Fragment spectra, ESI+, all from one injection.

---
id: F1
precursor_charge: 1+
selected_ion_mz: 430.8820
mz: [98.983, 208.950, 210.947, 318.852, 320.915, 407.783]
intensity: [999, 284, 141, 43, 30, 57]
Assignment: Likely inorganic or metal-containing ion. Elutes at 0.0 min.

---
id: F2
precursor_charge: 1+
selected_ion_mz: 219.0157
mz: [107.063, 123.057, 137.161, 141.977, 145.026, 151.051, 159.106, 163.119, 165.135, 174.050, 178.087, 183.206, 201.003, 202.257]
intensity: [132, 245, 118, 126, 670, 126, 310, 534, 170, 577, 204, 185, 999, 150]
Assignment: Likely inorganic or metal-containing ion. This scan alone may not settle the call. Elutes at 0.1 min.

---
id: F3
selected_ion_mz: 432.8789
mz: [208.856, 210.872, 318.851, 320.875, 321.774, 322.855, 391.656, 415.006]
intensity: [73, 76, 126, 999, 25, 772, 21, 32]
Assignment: Likely inorganic or metal-containing ion. This scan alone may not settle the call. Elutes at 0.1 min.

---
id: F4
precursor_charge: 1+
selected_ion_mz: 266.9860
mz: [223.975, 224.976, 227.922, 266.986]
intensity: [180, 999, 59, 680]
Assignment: Likely inorganic or metal-containing ion. Elutes at 0.3 min.

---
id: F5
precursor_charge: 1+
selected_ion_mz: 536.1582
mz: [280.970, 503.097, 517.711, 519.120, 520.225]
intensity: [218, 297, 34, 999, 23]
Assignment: Likely siloxane background ion. This scan alone may not settle the call. Elutes at 0.5 min.

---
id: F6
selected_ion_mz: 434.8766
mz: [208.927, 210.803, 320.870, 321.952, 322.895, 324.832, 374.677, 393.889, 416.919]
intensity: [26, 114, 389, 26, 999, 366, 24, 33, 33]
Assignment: Likely inorganic or metal-containing ion. Elutes at 0.5 min.

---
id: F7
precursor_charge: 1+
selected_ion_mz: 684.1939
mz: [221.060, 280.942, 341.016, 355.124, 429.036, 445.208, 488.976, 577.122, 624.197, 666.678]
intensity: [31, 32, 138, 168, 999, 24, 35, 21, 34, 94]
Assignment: Likely siloxane background ion. This scan alone may not settle the call. Elutes at 0.6 min.

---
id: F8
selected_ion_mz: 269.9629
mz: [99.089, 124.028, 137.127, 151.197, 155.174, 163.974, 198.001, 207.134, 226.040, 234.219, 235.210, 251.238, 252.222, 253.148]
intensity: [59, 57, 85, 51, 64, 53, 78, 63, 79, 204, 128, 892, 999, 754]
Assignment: Likely inorganic or metal-containing ion. This scan alone may not settle the call. Elutes at 0.6 min.

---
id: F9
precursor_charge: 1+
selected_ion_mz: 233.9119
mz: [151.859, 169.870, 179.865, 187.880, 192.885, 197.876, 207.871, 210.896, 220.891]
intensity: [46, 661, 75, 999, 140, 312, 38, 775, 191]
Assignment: Likely inorganic or metal-containing ion. Elutes at 0.7 min.

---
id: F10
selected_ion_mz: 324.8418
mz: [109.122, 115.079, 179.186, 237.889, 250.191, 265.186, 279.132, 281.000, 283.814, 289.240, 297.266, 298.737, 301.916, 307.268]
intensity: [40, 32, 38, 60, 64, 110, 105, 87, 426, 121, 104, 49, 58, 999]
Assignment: Likely inorganic or metal-containing ion. This scan alone may not settle the call. Elutes at 0.7 min.

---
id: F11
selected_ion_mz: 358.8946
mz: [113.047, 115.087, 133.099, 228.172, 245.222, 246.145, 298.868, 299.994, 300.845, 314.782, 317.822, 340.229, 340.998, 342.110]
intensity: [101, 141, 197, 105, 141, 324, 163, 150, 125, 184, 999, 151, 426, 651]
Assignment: Likely inorganic or metal-containing ion. This scan alone may not settle the call. Elutes at 0.8 min.

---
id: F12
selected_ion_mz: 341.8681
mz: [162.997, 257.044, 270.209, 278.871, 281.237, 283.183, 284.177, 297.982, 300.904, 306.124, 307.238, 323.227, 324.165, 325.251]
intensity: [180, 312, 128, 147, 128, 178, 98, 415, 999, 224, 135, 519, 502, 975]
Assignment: Likely inorganic or metal-containing ion. This scan alone may not settle the call. Elutes at 0.9 min.

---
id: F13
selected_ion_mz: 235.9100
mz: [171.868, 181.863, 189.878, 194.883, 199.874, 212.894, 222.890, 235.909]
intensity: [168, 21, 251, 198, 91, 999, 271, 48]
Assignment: Likely inorganic or metal-containing ion. Elutes at 0.9 min.

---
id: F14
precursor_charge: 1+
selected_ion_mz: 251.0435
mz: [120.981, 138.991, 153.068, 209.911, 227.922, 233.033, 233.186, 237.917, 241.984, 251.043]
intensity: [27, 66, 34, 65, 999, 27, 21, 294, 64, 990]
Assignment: Likely inorganic or metal-containing ion. Elutes at 0.9 min.

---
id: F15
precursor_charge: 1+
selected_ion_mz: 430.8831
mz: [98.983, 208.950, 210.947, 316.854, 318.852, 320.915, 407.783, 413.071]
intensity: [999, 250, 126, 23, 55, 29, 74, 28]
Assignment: Likely inorganic or metal-containing ion. Elutes at 1.1 min.

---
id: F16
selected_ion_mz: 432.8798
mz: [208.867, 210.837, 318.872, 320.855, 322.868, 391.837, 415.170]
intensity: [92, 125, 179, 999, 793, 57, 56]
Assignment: Likely inorganic or metal-containing ion. This scan alone may not settle the call. Elutes at 1.1 min.

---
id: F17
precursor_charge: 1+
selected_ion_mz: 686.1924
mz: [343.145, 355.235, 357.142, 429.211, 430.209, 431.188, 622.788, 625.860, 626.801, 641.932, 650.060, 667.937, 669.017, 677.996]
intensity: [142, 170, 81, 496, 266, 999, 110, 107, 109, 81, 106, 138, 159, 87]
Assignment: Best ion formula, uncertain: C29H36NO18+. This scan alone may not settle the call. Elutes at 1.3 min.

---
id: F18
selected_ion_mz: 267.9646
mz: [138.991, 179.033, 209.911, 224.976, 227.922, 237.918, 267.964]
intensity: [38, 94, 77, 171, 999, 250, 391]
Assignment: Likely inorganic or metal-containing ion. Elutes at 1.4 min.

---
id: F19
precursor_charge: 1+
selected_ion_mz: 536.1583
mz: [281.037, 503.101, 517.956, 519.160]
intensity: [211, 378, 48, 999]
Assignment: Likely siloxane background ion. This scan alone may not settle the call. Elutes at 1.5 min.

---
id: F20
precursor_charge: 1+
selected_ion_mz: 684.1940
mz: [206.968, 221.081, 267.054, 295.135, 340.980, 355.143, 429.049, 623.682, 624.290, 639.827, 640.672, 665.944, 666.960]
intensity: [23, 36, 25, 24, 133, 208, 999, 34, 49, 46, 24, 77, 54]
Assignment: Likely siloxane background ion. This scan alone may not settle the call. Elutes at 1.5 min.

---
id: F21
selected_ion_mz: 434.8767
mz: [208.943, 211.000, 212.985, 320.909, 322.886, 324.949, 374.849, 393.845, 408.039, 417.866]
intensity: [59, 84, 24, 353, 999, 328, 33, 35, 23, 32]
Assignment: Likely inorganic or metal-containing ion. Elutes at 1.6 min.

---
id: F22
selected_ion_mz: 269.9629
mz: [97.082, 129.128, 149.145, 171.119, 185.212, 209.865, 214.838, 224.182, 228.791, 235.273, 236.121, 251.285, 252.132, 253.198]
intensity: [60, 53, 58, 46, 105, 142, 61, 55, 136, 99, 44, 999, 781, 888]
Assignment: Likely inorganic or metal-containing ion. This scan alone may not settle the call. Elutes at 1.7 min.

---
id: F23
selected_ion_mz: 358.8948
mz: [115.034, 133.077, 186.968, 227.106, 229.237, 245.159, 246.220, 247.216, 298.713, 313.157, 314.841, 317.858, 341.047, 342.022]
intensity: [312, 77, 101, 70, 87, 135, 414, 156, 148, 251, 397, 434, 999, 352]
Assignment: Likely inorganic or metal-containing ion. This scan alone may not settle the call. Elutes at 1.9 min.

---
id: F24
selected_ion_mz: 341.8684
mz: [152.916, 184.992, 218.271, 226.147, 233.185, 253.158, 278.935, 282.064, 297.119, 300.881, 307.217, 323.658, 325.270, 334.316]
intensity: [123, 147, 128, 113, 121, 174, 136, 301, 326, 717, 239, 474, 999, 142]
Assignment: Likely inorganic or metal-containing ion. This scan alone may not settle the call. Elutes at 2.0 min.

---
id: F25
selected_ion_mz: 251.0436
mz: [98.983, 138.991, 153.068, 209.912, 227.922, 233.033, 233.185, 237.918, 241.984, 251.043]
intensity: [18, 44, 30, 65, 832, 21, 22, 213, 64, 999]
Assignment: Likely inorganic or metal-containing ion. Elutes at 2.0 min.

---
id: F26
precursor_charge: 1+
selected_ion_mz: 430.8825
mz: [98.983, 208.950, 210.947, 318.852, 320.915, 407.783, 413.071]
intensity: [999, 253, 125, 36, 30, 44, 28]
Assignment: Likely inorganic or metal-containing ion. Elutes at 2.1 min.

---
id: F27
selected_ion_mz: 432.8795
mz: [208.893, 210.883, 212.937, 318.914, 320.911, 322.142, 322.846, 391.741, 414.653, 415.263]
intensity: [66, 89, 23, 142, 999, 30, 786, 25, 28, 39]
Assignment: Likely inorganic or metal-containing ion. This scan alone may not settle the call. Elutes at 2.2 min.

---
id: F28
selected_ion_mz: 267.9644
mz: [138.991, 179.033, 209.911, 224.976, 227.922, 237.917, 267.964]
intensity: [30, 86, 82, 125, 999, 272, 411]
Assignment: Likely inorganic or metal-containing ion. Elutes at 2.5 min.

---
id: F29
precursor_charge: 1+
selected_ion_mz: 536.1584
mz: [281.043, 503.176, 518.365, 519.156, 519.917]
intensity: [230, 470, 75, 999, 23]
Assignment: Likely siloxane background ion. This scan alone may not settle the call. Elutes at 2.5 min.

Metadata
Source: Homo sapiens
Acquired on: LTQ Orbitrap Velos
Material: cultured lung cells, lipid extract
Treatment: mock infection
Method: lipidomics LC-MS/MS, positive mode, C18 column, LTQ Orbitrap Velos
Strain: Calu-3
Extract: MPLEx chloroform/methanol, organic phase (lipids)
Time: 24 h
Project: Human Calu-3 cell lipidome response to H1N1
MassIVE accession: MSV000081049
